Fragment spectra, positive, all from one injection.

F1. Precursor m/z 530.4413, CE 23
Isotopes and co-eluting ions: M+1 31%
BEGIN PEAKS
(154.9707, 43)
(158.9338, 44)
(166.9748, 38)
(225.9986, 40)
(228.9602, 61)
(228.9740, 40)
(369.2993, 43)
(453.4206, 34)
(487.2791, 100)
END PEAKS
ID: Best ion formula, uncertain: C30H60NO6+. This scan alone may not settle the call. Some main peaks are unassigned, so the spectrum may be mixed. Retention 5.2 min.

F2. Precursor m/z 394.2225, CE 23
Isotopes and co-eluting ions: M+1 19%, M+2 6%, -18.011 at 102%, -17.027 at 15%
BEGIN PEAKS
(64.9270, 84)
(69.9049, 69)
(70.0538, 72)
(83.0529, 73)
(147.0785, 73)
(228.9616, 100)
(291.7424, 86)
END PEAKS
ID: Best ion formula, uncertain: C21H32NO6+. Another ion of the same compound would help confirm this. Some main peaks are unassigned, so the spectrum may be mixed. Retention 5.2 min.

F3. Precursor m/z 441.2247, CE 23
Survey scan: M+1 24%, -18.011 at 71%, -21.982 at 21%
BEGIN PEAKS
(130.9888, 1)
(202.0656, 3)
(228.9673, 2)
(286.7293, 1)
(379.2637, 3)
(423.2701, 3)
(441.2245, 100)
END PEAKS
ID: Best ion formula, uncertain: C24H34NaO6+. Another ion of the same compound would help confirm this. Retention 5.2 min.

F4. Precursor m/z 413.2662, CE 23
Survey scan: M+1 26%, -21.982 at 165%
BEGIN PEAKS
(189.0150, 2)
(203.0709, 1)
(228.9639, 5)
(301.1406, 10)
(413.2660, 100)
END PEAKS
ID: [M+Na]+ of C24H38O4; a weak lead is Dioctyl Phthalate, CCCCCCCCOC(=O)c1ccccc1C(=O)OCCCCCCCC or something close to it. Retention 5.2 min.
Possible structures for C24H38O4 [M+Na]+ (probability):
- 0.48 Dioctyl Phthalate, CCCCCCCCOC(=O)c1ccccc1C(=O)OCCCCCCCC
- 0.14 Diisooctyl phthalate, CC(C)CCCCCOC(=O)c1ccccc1C(=O)OCCCCCC(C)C
- 0.04 CCCCCCC(C)OC(=O)c1ccccc1C(=O)OC(C)CCCCCC
- 0.34 not listed
Peak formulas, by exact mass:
- m/z 413.2660 C24H38NaO4+ (precursor)
- m/z 301.1406 C16H22NaO4+
- m/z 203.0709 C12H11O3+
- m/z 189.0150 C8H6NaO4+

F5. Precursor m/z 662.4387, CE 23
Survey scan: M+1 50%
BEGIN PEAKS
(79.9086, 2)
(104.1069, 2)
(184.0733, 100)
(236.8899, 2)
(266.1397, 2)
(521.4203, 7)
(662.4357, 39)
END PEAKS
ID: Best ion formula, uncertain: C34H65NO9P+. Retention 5.2 min.
Peak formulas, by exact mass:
- m/z 662.4357 C34H65NO9P+ (precursor)
- m/z 521.4203 C32H57O5+
- m/z 184.0733 C5H15NO4P+

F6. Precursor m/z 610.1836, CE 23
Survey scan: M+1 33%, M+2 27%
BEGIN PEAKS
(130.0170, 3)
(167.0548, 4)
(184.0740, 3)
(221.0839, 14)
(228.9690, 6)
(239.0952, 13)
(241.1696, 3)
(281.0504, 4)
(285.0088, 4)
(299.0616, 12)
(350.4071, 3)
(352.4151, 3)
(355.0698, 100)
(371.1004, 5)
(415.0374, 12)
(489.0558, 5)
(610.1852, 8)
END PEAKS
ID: Reads as siloxane background ion. Retention 5.2 min.

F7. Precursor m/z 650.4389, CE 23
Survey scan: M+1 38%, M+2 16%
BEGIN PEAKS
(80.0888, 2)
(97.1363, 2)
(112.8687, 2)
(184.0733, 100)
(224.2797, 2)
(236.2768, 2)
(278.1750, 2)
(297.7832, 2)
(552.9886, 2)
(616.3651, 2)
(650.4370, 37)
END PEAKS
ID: A weak lead: PC 25:1;O, C33H64NO9P, [M+H]+. Retention 5.2 min.
Peak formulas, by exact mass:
- m/z 650.4370 C33H65NO9P+ (precursor)
- m/z 184.0733 C5H15NO4P+

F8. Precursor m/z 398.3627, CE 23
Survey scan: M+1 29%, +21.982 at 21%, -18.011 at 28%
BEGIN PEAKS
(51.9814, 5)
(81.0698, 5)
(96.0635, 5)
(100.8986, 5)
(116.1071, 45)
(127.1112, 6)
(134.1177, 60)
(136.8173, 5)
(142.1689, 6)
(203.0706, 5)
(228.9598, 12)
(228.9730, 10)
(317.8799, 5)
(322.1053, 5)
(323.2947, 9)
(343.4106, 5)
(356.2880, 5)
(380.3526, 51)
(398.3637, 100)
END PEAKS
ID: A weak lead: FA 18:1 amide of diisopropanolamine, C24H47NO3, [M+H]+. Retention 5.2 min.
Peak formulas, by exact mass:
- m/z 398.3637 C24H48NO3+ (precursor)
- m/z 380.3526 C24H46NO2+ (loss of H2O)
- m/z 323.2947 C21H39O2+ (loss of C3H9NO)
- m/z 134.1177 C6H16NO2+
- m/z 127.1112 C8H15O+
- m/z 116.1071 C6H14NO+
- m/z 81.0698 C6H9+

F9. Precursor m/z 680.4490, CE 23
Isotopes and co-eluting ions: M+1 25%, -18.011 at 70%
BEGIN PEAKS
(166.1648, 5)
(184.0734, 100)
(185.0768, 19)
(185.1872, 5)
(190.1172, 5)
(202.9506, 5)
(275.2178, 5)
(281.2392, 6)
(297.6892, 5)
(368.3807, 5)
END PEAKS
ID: Probably PS 28:0, C34H66NO10P, as [M+H]+. Retention 5.3 min.
Peak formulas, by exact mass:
- m/z 184.0734 C5H15NO4P+

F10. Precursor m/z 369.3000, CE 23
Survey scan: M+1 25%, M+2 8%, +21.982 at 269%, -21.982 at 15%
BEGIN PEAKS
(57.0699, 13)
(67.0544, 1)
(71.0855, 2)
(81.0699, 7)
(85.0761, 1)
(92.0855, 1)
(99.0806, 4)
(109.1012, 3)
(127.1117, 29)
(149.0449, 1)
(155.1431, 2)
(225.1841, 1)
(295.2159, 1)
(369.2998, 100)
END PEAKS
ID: Best ion formula, uncertain: C22H41O4+. Retention 5.3 min.
Peak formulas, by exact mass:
- m/z 369.2998 C22H41O4+ (precursor)
- m/z 225.1841 C14H25O2+
- m/z 155.1431 C10H19O+
- m/z 127.1117 C8H15O+
- m/z 109.1012 C8H13+
- m/z 99.0806 C6H11O+
- m/z 81.0699 C6H9+
- m/z 71.0855 C5H11+
- m/z 57.0699 C4H9+

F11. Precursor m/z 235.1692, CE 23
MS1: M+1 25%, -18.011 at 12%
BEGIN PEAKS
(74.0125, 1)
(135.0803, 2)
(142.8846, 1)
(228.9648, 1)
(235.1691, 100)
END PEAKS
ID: Best ion formula, uncertain: C15H23O2+. Retention 5.3 min.

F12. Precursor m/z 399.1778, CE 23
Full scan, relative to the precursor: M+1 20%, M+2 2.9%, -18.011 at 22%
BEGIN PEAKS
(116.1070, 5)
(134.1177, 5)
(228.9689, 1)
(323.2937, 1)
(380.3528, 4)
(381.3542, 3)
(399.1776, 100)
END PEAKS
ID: Unassigned. Retention 5.3 min.

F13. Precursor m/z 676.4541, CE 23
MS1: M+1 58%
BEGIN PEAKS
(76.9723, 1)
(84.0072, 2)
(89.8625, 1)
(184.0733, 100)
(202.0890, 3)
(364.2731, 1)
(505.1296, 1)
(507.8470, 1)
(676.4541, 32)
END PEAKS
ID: Best ion formula, uncertain: C35H67NO9P+. Likely class: Glycerophospholipids. Retention 5.3 min.
Peak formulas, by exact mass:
- m/z 676.4541 C35H67NO9P+ (precursor)
- m/z 184.0733 C5H15NO4P+

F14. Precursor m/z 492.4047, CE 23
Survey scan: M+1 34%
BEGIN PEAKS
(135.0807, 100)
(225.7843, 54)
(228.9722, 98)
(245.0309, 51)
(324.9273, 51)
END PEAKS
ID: Best ion formula, uncertain: C30H54NO4+. Some main peaks are unassigned, so the spectrum may be mixed. Retention 5.3 min.

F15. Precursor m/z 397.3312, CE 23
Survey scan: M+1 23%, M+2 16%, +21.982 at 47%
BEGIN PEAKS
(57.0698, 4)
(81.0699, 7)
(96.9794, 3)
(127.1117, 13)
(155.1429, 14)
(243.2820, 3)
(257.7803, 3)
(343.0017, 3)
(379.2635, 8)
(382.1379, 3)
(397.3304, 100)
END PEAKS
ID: Best ion formula, uncertain: C24H45O4+. Retention 5.3 min.
Peak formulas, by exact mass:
- m/z 397.3304 C24H45O4+ (precursor)
- m/z 155.1429 C10H19O+
- m/z 127.1117 C8H15O+
- m/z 81.0699 C6H9+
- m/z 57.0698 C4H9+

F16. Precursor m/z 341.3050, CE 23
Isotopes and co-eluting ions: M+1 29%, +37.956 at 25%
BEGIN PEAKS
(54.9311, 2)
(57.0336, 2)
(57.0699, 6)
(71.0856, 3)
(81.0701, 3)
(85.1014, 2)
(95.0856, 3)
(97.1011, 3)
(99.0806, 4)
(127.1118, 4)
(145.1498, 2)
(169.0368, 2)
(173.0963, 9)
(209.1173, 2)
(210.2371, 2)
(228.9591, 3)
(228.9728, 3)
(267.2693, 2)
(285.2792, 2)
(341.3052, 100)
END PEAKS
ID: Composition C21H41O3+; not identified further. Retention 5.3 min.
Peak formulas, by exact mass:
- m/z 341.3052 C21H41O3+ (precursor)
- m/z 285.2792 C18H37O2+ (loss of C3H4O)
- m/z 127.1118 C8H15O+
- m/z 99.0806 C6H11O+
- m/z 97.1011 C7H13+
- m/z 95.0856 C7H11+
- m/z 85.1014 C6H13+
- m/z 81.0701 C6H9+
- m/z 71.0856 C5H11+
- m/z 57.0699 C4H9+
- m/z 57.0336 C3H5O+

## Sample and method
Species: Homo sapiens
Acquired on: Thermo Orbitrap Exploris 240
Preparation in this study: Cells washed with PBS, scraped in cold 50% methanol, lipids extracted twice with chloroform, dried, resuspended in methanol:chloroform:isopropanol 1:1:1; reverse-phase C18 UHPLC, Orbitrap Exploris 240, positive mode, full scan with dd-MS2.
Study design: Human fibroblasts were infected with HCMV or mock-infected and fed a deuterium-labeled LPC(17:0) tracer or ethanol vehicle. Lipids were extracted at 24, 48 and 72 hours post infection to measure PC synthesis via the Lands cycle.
Time: 48 hours post infection
Strain: HFF-hTERT fibroblasts
Material: cultured fibroblast cells
Treatment: mock infection
Project: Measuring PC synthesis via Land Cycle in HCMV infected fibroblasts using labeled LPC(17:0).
